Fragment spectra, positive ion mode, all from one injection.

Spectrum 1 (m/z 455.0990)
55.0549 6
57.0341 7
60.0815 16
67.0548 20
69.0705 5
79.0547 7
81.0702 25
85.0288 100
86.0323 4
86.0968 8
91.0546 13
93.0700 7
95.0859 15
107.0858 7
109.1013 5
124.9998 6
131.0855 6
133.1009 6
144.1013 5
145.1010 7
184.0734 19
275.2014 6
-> By mass alone: 95.0859 C7H11+, 85.0288 C4H5O2+, 81.0702 C6H9+, 67.0548 C5H7+, 60.0815 C3H10N+. Often a marker: 85.0288 (the acylcarnitine marker); isomers are possible. Elutes at 318 s.

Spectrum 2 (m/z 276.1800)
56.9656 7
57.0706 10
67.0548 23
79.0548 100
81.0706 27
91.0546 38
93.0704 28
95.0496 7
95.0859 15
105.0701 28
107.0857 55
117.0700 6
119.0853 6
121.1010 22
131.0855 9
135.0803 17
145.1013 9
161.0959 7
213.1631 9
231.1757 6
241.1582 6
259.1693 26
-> Fragment formulas: 107.0857 C8H11+, 91.0546 C7H7+, 79.0548 C6H7+. Best ion formula, uncertain: C13H26NO5+. Elutes at 325 s.

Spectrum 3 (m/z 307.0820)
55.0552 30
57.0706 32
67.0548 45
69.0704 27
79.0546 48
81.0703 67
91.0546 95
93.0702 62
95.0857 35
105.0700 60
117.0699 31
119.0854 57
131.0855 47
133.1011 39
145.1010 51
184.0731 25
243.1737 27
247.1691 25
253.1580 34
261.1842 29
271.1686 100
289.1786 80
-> Best ion formula, uncertain: C16H11N4O3+. The call may need more than this one scan. Elutes at 329 s.

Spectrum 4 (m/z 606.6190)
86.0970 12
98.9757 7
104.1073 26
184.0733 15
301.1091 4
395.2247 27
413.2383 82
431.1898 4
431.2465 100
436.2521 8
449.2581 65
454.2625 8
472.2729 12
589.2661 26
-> By mass alone: 104.1073 C5H14NO+, 86.0970 C5H12N+. Often a marker: 104.1073 (choline); isomers are possible. Elutes at 331 s.

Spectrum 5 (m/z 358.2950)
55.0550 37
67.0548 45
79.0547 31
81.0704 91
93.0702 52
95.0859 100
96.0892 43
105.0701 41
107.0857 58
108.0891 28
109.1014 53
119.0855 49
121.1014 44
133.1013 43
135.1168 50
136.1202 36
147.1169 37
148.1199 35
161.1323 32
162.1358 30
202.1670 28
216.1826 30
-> Best ion formula, uncertain: C20H40NO4+. A better scan would help confirm this. Elutes at 333 s.

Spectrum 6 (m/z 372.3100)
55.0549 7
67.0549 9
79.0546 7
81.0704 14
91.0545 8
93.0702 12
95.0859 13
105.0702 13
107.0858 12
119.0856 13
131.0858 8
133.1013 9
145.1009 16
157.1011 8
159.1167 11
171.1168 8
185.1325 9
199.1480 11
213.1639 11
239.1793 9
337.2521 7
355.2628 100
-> Best ion formula, uncertain: C21H42NO4+. A better scan would help confirm this. Elutes at 333 s.

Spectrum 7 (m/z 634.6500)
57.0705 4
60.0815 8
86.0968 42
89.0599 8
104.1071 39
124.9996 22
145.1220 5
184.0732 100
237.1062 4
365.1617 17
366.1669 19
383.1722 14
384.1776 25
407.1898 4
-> By mass alone: 104.1071 C5H14NO+, 89.0599 C4H9O2+, 86.0968 C5H12N+, 60.0815 C3H10N+. Often a marker: 104.1071 (choline); isomers are possible. Elutes at 340 s.

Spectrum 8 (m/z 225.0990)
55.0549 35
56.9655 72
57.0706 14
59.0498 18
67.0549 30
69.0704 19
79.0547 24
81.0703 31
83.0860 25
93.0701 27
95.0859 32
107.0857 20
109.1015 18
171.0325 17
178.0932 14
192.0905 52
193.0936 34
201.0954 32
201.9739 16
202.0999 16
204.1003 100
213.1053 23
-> By mass alone: 95.0859 C7H11+, 93.0701 C7H9+, 81.0703 C6H9+, 67.0549 C5H7+, 55.0549 C4H7+. Elutes at 340 s.

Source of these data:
Species: Papio
Instrument: Q Exactive
Preparation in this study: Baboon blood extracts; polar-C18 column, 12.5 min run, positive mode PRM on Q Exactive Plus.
Material: blood
Method: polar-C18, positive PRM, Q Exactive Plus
Project: Massive UTEP BB Pos PRM 04192019
Accession: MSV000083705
